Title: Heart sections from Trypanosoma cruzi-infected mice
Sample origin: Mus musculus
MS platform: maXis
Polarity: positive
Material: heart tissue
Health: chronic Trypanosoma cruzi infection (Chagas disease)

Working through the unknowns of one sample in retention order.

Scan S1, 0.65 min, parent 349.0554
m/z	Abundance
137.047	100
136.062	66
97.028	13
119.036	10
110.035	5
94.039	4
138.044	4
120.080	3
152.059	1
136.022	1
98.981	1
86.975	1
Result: Tentatively Inosine-5'-monophosphate, O=c1nc[nH]c2c1ncn2C1OC(COP(=O)(O)O)C(O)C1O (C10H13N4O8P, [M+H]+). Likely class: Purine nucleotides.
Peak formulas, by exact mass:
- m/z 94.039 C4H4N3+
- m/z 97.028 C5H5O2+
Candidates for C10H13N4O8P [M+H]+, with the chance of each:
- Inosine-5'-monophosphate, O=c1nc[nH]c2c1ncn2C1OC(COP(=O)(O)O)C(O)C1O (0.66)
- other (0.34)

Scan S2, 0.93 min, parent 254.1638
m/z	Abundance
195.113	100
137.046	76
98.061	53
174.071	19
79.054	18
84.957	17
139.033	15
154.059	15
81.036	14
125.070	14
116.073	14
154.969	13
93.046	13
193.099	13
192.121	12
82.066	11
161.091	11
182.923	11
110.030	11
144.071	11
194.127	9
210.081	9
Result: By mass alone: 82.066 C5H8N+.

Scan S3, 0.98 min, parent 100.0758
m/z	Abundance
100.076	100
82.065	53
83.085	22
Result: Likely formula C5H9NO ([M+H]+, ion C5H10NO+).
Peak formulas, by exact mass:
- m/z 82.065 C5H8N+ loss of H2O
- m/z 100.076 C5H10NO+ (precursor)

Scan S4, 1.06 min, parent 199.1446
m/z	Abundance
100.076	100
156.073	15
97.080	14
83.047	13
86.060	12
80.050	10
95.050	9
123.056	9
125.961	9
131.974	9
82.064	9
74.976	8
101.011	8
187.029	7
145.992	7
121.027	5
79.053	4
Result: Ion formula probably C10H19N2O2+.
Peak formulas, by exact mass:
- m/z 80.050 C5H6N+
- m/z 82.064 C5H8N+
- m/z 86.060 C4H8NO+
- m/z 95.050 C6H7O+
- m/z 100.076 C5H10NO+ loss of C5H9NO

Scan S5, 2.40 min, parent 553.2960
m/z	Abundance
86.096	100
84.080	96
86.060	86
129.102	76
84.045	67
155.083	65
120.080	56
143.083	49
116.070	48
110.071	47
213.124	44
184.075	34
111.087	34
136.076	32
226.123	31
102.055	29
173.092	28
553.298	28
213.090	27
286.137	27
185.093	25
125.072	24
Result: By mass alone: 116.070 C5H10NO2+, 102.055 C4H8NO2+, 86.096 C5H12N+, 86.060 C4H8NO+, 84.080 C5H10N+, 84.045 C4H6NO+. Often a marker: 84.080 (lysine or pipecolate immonium), 84.045 (glutamate or glutamine fragment); isomers are possible.

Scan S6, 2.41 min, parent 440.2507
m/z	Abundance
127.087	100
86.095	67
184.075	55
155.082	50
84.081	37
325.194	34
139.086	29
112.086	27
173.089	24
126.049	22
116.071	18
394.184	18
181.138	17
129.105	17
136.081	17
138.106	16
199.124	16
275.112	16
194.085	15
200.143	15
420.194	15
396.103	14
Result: By mass alone: 116.071 C5H10NO2+, 86.095 C5H12N+, 84.081 C5H10N+. Often a marker: 84.081 (lysine or pipecolate immonium); isomers are possible.
